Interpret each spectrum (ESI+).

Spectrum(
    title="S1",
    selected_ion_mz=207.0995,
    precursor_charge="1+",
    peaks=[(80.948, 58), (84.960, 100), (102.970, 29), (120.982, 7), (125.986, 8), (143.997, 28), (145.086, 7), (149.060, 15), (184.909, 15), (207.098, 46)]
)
Ion formula C10H16NaO3+; adduct and structure open. This ion alone may not settle the call. Much of the strong signal is not assigned to this ion. Observed at 1.2 min.

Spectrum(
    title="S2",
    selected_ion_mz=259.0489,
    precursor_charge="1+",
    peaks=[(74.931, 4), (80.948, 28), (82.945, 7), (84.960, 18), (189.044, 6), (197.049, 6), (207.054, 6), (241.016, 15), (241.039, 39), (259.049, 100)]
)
Losses from the precursor: H2O to 241.039. Formula: undetermined. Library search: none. Observed at 1.4 min.

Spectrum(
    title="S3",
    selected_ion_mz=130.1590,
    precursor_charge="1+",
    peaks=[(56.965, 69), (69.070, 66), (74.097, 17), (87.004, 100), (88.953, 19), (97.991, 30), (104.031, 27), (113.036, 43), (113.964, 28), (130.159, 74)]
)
Ion formula probably C8H20N+. Much of the strong signal is not assigned to this ion. Observed at 1.5 min.

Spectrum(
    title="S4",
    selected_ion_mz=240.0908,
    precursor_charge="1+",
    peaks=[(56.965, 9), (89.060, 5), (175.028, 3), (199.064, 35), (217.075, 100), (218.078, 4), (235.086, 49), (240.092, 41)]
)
Reads as metal adduct ion. Observed at 2.0 min.

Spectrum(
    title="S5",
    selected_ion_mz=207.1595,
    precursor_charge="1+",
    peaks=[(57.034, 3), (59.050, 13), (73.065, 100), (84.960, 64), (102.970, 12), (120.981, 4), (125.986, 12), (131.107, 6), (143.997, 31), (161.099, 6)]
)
C10H23O4+; most likely C10H22O4 as [M+H]+. No structure assigned. Much of the strong signal is not assigned to this ion. Observed at 2.1 min.

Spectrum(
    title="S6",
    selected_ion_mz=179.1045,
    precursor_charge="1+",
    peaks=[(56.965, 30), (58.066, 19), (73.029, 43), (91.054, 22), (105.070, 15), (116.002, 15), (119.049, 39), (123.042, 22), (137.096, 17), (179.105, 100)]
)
Ion formula probably C9H16NaO2+. Observed at 2.1 min.

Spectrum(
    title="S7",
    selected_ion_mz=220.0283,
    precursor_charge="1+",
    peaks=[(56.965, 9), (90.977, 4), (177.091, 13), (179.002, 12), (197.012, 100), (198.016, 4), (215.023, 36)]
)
Reads as metal adduct ion. Observed at 2.3 min.

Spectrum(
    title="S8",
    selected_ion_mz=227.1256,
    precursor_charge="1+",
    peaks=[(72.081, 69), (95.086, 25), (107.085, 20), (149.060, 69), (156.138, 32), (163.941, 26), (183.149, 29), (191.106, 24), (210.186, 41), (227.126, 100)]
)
Ion formula probably C10H20NaO4+. The call may need more than this one scan. Observed at 2.5 min.

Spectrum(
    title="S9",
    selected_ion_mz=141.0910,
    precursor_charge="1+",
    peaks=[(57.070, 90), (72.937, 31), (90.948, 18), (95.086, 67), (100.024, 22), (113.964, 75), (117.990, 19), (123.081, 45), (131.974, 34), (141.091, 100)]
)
Ion formula C8H13O2+; adduct and structure open. Observed at 2.5 min.

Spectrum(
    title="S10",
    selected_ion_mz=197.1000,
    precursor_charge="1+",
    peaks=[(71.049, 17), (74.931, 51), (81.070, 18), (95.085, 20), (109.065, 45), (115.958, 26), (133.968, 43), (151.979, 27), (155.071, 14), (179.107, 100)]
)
Fragments with one fitting formula: 109.065 C7H9O+, 95.085 C7H11+, 81.070 C6H9+, 71.049 C4H7O+. Formula: undetermined. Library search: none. Observed at 2.6 min.

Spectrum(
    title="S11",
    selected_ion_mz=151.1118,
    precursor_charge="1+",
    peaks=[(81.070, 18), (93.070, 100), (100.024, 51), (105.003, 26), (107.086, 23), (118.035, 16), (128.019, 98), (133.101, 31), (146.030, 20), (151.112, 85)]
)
Ion formula C10H15O+; adduct and structure open. Observed at 2.7 min.

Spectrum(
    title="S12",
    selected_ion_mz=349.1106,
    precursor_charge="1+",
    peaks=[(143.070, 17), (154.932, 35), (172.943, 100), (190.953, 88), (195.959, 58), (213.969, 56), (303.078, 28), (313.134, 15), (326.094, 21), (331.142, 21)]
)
Losses from the precursor: HCl to 313.134. Formula: undetermined. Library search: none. Observed at 2.8 min.

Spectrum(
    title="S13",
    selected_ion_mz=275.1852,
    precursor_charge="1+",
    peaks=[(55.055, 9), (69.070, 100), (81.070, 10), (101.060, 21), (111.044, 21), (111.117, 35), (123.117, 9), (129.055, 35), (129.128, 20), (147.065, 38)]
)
C14H27O5+; most likely C14H26O5 as [M+H]+. No structure assigned. A better scan would help confirm this. Observed at 2.9 min.
Annotated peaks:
  147.065: C6H11O4+ loss of C8H16O
  129.128: C8H17O+ loss of C6H10O4
  129.055: C6H9O3+ loss of C8H18O2
  123.117: C9H15+ loss of C5H12O5
  111.117: C8H15+ loss of C6H12O5
  111.044: C6H7O2+ loss of C8H20O3
  101.060: C5H9O2+ loss of C9H18O3
  81.070: C6H9+ loss of C8H18O5
  69.070: C5H9+
  55.055: C4H7+
Chance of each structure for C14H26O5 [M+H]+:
  CCCCCCC(O)C(O)C(O)C1CCCC(=O)O1 (in silico) 0.11
  CCCCCC(O)C1CC(O)C(CCCC(=O)O)O1 0.08
  something else 0.81

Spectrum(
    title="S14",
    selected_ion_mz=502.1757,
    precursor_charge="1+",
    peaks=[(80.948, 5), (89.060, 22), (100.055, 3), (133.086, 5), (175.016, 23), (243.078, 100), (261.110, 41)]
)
C22H34NO8P2+; most likely C11H15O4P as [2M+NH4]+. No structure assigned. This ion alone may not settle the call. Observed at 3.1 min.
Annotated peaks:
  243.078: C11H16O4P+
  175.016: C6H8O4P+
  133.086: C6H13O3+
  89.060: C4H9O2+

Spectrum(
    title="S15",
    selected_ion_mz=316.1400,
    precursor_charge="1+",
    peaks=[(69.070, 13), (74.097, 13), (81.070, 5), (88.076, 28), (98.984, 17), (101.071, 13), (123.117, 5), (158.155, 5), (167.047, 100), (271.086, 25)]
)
Fragments with one fitting formula: 101.071 C4H9N2O+, 88.076 C4H10NO+, 74.097 C4H12N+, 69.070 C5H9+. Formula: undetermined. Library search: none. Observed at 3.3 min.

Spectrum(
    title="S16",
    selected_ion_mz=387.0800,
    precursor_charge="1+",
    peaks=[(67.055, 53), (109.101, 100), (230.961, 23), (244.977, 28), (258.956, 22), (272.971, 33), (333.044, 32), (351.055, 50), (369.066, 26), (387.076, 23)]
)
Fragments with one fitting formula: 109.101 C8H13+, 67.055 C5H7+. Formula candidates: C16H14F3N2O6+ 0.34. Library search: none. Observed at 3.5 min.

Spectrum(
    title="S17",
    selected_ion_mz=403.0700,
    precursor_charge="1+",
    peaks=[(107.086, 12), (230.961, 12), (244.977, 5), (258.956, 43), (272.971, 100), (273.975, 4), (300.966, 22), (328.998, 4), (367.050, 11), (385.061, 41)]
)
Ion formula probably C18H21Cl2O6+. Observed at 3.5 min.
Annotated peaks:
  385.061: C18H19Cl2O5+ loss of H2O
  367.050: C18H17Cl2O4+ loss of 2 H2O
  300.966: C12H7Cl2O5+ loss of C6H14O
  272.971: C11H7Cl2O4+ loss of C7H14O2
  258.956: C10H5Cl2O4+ loss of C8H16O2
  244.977: C10H7Cl2O3+ loss of C8H14O3
  230.961: C9H5Cl2O3+ loss of C9H16O3
  107.086: C8H11+

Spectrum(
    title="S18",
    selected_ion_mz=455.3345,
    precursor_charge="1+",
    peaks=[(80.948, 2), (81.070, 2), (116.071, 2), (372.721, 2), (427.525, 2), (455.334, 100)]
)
Ion formula probably C24H48NaO6+. This ion alone may not settle the call. Observed at 3.8 min.

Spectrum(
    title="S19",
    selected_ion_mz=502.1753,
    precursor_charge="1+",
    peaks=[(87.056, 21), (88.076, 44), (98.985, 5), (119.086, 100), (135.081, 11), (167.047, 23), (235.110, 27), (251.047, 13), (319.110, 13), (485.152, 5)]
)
Fragments with one fitting formula: 135.081 C9H11O+, 119.086 C9H11+, 88.076 C4H10NO+, 87.056 C3H7N2O+. Formula candidates: C23H28N5O6S+ 0.20. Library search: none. Observed at 4.0 min.

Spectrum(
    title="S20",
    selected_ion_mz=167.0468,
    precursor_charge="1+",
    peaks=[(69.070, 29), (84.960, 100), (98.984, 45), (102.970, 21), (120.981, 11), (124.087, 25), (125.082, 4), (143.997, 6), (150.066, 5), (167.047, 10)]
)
Ion formula probably C5H12O4P+. This ion alone may not settle the call. Much of the strong signal is not assigned to this ion. Observed at 4.1 min.

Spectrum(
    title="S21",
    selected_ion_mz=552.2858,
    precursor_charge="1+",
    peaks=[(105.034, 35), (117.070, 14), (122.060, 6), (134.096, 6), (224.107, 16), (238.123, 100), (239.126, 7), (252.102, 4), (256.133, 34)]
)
C34H38N3O4+; most likely C34H34N2O4 as [M+NH4]+. No structure assigned. Observed at 4.3 min.
Annotated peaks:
  256.133: C16H18NO2+
  252.102: C16H14NO2+
  238.123: C16H16NO+
  224.107: C15H14NO+
  134.096: C9H12N+
  122.060: C7H8NO+
  117.070: C9H9+
  105.034: C7H5O+
Chance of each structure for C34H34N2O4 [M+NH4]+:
  O=C(NC(COC(=O)C(CCCc1ccccc1)NC(=O)c1ccccc1)Cc1ccccc1)c1ccccc1 (in silico) 0.14
  something else 0.86

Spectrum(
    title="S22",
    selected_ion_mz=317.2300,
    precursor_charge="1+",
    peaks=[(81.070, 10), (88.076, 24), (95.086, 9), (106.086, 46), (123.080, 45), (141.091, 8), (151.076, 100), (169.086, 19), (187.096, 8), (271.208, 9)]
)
Fragments with one fitting formula: 106.086 C4H12NO2+, 95.086 C7H11+, 88.076 C4H10NO+, 81.070 C6H9+. Formula: undetermined. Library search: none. Observed at 4.4 min.

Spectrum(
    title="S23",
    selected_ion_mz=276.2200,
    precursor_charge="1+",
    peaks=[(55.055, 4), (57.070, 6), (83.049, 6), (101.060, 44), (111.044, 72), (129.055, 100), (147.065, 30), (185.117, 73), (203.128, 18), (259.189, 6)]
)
Fragments with one fitting formula: 57.070 C4H9+. Formula: undetermined. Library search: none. Observed at 4.6 min.

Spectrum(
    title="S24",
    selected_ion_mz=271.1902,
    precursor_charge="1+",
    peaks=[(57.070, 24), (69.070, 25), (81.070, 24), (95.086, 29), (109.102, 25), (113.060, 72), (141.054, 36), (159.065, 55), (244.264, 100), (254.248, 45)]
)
C15H27O4+; most likely C15H26O4 as [M+H]+. No structure assigned. Observed at 4.7 min.
Annotated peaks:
  159.065: C7H11O4+ loss of C8H16
  141.054: C7H9O3+ loss of C8H18O
  113.060: C6H9O2+ loss of C9H18O2
  109.102: C8H13+ loss of C7H14O4
  95.086: C7H11+ loss of C8H16O4
  81.070: C6H9+ loss of C9H18O4
  69.070: C5H9+
  57.070: C4H9+

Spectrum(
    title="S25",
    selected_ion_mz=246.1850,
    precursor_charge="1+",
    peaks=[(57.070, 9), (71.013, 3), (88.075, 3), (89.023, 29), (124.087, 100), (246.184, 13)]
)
Fragments with one fitting formula: 57.070 C4H9+. Formula: undetermined. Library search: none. Observed at 5.0 min.

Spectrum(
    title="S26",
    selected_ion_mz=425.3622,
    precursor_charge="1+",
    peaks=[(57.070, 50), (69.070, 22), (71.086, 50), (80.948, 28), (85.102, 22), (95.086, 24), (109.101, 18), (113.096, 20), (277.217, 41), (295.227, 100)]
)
C26H49O4+; most likely C26H48O4 as [M+H]+. No structure assigned. Observed at 5.4 min.
Annotated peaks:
  295.227: C18H31O3+ loss of C8H18O
  113.096: C7H13O+
  109.101: C8H13+
  95.086: C7H11+
  85.102: C6H13+
  71.086: C5H11+
  69.070: C5H9+
  57.070: C4H9+

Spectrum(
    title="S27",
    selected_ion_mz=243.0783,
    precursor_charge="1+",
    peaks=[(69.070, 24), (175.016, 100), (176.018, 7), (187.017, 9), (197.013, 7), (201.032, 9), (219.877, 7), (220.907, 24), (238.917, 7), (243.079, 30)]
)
Losses from the precursor: C5H8 to 175.016. Fragments with one fitting formula: 69.070 C5H9+. Formula candidates: C11H16O4P+ 0.29. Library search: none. Observed at 8.6 min.

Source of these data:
Source given for the study: environmental samples
Acquired on: Q Exactive
Preparation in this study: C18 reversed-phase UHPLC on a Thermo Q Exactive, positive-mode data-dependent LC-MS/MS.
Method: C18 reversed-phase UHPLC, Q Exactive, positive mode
Dataset: EMP 500 Metabolomics
